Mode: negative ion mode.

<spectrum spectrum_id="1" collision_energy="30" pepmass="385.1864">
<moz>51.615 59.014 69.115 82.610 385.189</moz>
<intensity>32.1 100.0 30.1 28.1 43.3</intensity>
<annotation>"" "C2H3O2-" "" "" "C19H29O8- precursor"</annotation>
</spectrum>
The ion is C19H29O8-. This scan alone may not settle the call. The spectrum may be mixed. It comes off at 773 s.

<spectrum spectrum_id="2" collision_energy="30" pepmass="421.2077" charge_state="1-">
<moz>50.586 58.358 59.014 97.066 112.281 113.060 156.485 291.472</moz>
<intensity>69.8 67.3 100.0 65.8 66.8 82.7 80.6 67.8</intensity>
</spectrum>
The ion is C19H33O10-. Another ion of the same compound would help confirm this. Much of the strong signal is not assigned to this ion. It comes off at 773 s.

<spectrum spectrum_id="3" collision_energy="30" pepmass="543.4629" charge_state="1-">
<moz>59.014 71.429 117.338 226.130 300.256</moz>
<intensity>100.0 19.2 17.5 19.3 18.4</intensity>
<annotation>"C2H3O2-" "" "" "" ""</annotation>
</spectrum>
Tentative composition C32H63O6-. It comes off at 773 s.

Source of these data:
Sample origin: Caenorhabditis elegans
Acquired on: Thermo Orbitrap ID-X Tribrid
This injection: medium: NGM plates with OP50, 51 mM NaCl; method: negative mode lipidomics, C18; genotype: wild type; material: whole worms (day 1 adults); time: day 1 adult; chromatography: Reversed phase; Thermo Accucore Vanquish C18+ UHPLC (100 x 2.1mm, 1.5um)
Study: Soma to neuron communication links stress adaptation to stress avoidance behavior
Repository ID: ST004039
